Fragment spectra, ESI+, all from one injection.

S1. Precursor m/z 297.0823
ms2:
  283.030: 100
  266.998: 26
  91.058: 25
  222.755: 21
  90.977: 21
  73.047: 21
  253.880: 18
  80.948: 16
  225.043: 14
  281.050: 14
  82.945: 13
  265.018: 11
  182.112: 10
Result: Likely iron adduct ion: FeC10H25O4S+. Confidence 0.68. RT = 491 s

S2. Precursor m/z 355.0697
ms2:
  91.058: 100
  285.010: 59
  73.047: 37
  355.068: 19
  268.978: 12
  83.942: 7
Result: Reads as siloxane background ion. Confidence 0.95. RT = 571 s

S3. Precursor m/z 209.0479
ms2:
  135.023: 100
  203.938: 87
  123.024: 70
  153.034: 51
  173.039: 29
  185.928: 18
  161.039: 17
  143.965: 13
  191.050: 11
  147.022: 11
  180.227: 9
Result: Likely calcium adduct ion: CaC9H13O3+. Confidence 0.57. RT = 536 s

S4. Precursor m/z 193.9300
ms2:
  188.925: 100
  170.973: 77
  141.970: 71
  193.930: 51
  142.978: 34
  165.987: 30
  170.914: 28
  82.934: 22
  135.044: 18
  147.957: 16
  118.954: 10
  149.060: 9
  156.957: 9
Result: Reads as inorganic or metal-containing ion. Confidence 0.80. RT = 513 s

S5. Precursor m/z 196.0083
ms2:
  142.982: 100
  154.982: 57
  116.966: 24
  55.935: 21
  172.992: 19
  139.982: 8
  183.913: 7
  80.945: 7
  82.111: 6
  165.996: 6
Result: Reads as inorganic or metal-containing ion. Confidence 0.80. RT = 526 s

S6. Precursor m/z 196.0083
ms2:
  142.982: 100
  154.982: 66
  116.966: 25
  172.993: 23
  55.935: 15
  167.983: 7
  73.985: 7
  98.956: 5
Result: Reads as inorganic or metal-containing ion. Confidence 0.80. RT = 559 s

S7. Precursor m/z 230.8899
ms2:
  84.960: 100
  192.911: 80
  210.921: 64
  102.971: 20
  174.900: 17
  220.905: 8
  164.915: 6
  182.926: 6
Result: Reads as inorganic or metal-containing ion. Confidence 0.80. RT = 498 s

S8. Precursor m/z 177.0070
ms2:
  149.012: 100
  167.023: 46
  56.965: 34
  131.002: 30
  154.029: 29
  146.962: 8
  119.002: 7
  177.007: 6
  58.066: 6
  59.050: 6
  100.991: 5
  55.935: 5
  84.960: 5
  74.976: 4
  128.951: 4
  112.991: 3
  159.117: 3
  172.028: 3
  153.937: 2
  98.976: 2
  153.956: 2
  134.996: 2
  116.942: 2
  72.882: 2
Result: Likely calcium adduct ion: CaC4H9O5+. Confidence 0.97. RT = 502 s

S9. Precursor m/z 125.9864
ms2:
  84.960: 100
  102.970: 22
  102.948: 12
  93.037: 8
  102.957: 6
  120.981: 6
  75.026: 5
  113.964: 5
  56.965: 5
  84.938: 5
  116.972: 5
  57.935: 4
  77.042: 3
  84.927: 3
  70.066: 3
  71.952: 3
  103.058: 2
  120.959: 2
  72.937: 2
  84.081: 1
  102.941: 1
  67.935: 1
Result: Reads as inorganic or metal-containing ion. Confidence 0.80. RT = 493 s

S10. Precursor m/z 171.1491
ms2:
  89.071: 100  # C3H9N2O+ (C6H10 lost)
  171.149: 92  # precursor
  72.045: 80  # C3H6NO+ (C6H13N lost)
  83.086: 23  # C6H11+ (C3H8N2O lost)
  55.055: 8  # C4H7+
  116.966: 7
  141.970: 4
  92.050: 3
  52.054: 2
  118.963: 2
  148.976: 2
  103.935: 2
Result: Ion C9H19N2O+, likely [M+H]+ of C9H18N2O; structure open. Confidence 0.90. RT = 557 s.
Possible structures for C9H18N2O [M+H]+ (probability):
3-Cyclohexyl-1,1-dimethylurea, CN(C)C(=O)NC1CCCCC1: 28%
none of these: 72%

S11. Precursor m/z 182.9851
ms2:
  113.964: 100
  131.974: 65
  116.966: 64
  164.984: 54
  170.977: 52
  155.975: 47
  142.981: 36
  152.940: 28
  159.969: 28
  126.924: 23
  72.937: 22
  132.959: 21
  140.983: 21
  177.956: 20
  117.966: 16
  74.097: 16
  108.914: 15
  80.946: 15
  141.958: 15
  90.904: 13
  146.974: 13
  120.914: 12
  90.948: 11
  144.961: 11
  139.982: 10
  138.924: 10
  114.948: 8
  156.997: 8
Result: Reads as inorganic or metal-containing ion. Confidence 0.65. RT = 543 s

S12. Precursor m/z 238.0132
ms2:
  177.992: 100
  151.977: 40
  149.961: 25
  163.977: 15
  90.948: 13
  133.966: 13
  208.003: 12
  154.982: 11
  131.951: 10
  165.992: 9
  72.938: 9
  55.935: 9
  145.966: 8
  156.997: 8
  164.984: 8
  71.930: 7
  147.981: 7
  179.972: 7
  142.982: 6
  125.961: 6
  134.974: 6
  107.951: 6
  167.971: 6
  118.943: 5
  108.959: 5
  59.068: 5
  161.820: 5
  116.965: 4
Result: Reads as inorganic or metal-containing ion. Confidence 0.80. RT = 590 s

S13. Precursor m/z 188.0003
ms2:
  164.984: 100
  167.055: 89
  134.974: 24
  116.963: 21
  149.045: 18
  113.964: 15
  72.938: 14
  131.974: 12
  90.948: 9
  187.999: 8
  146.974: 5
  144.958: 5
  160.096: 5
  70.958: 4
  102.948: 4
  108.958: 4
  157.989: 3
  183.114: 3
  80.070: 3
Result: Reads as inorganic or metal-containing ion. Confidence 0.80. RT = 587 s

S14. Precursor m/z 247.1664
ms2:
  124.087: 100  # C6H10N3+
  226.894: 22
  208.883: 11
  148.086: 4  # C8H10N3+ (C4H9N3 lost)
  165.113: 4  # C8H13N4+ (C4H6N2 lost)
  189.113: 3
  180.887: 3
  190.893: 2
  95.027: 2
  105.022: 2
  112.852: 2
  94.959: 2
  158.207: 2
Result: Best ion formula, uncertain: C12H19N6+. The call may need more than this one scan. Confidence 0.77. RT = 503 s

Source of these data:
Instrument: Q Exactive HF
Run details: run type: pooled QC
Data set: V28 4 Cell Extracts of Synechococcus delta cutA and E. coli BW25113 WT after incubation with E. coli CutA
